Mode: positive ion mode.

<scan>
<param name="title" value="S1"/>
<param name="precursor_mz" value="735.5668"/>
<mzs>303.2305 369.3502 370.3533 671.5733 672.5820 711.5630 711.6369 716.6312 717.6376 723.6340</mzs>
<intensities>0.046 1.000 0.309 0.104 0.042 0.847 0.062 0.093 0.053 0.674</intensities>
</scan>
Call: Tentatively the lipid CE 22:6;O (C49H76O3, [M+Na]+). tR 9.2 min.

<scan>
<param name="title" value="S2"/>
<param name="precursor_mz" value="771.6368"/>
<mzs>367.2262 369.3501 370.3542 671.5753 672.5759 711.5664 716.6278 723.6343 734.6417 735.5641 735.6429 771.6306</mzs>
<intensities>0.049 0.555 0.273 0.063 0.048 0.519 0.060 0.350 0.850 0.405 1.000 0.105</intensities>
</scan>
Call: Tentative composition C44H88N2O6P+. This scan alone may not settle the call. tR 9.2 min.

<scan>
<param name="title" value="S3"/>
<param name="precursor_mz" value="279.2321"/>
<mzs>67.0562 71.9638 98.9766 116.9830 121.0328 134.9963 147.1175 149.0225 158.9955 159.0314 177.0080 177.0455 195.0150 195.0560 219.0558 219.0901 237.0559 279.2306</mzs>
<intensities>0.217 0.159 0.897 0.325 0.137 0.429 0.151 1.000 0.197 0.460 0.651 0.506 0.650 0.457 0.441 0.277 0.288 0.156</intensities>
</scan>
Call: Tentative composition C18H31O2+. This scan alone may not settle the call. Some main peaks are unassigned, so the spectrum may be mixed. tR 9.2 min.

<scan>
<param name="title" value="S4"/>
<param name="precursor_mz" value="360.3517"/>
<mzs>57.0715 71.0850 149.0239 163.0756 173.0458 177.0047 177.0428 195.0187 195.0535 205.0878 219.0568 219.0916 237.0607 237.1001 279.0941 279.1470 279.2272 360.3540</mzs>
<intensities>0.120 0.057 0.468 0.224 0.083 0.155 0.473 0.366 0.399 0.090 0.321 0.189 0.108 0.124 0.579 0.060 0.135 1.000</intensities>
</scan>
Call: Small ions: 71.0850 C5H11+. tR 9.2 min.

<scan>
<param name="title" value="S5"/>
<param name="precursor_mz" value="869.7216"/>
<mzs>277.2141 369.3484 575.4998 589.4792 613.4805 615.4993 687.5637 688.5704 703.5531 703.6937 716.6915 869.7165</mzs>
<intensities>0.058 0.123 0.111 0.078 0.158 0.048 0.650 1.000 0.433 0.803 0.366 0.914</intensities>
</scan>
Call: The ion is C55H97O7+. Another ion of the same compound would help confirm this. tR 9.3 min.

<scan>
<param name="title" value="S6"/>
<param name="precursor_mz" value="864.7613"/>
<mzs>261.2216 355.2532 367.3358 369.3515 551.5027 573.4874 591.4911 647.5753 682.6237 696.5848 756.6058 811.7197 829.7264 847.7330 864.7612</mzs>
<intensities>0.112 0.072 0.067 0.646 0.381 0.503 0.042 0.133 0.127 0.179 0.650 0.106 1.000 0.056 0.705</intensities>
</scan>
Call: C53H102NO7+; most likely C53H98O7 as [M+NH4]+. No structure assigned. This scan alone may not settle the call. Estimated probability 0.75. tR 9.3 min.
Fragment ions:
- 864.7612 = C53H102NO7+ (precursor)
- 847.7330 = C53H99O7+ (loss of NH3)
- 829.7264 = C53H97O6+ (loss of H2O + NH3)
- 811.7197 = C53H95O5+ (loss of 2 H2O + NH3)
- 551.5027 = C35H67O4+
- 369.3515 = C27H45+
- 367.3358 = C27H43+
- 261.2216 = C18H29O+

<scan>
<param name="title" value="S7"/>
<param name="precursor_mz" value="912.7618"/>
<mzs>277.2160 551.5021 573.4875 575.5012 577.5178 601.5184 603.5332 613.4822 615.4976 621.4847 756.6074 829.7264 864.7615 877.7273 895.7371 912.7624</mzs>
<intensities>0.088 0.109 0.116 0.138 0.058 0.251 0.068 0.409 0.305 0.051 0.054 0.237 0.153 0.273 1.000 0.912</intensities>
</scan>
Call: Tentative composition C57H102NO7+. tR 9.3 min.
Fragment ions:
- 912.7624 = C57H102NO7+ (precursor)
- 895.7371 = C57H99O7+ (loss of NH3)
- 877.7273 = C57H97O6+ (loss of H2O + NH3)
- 829.7264 = C53H97O6+ (loss of C4H5NO)
- 756.6074 = C47H82NO6+
- 615.4976 = C39H67O5+
- 613.4822 = C39H65O5+
- 603.5332 = C39H71O4+
- 601.5184 = C39H69O4+
- 577.5178 = C37H69O4+
- 575.5012 = C37H67O4+
- 573.4875 = C37H65O4+
- 551.5021 = C35H67O4+
- 277.2160 = C18H29O2+

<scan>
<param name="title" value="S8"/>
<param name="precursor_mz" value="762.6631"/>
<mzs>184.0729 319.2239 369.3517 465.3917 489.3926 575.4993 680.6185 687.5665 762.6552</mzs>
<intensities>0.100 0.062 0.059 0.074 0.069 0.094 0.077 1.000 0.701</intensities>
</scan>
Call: Tentative composition C47H88NO6+. Some main peaks are unassigned, so the spectrum may be mixed. tR 9.4 min.

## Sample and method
Run type: pooled QC
Dataset: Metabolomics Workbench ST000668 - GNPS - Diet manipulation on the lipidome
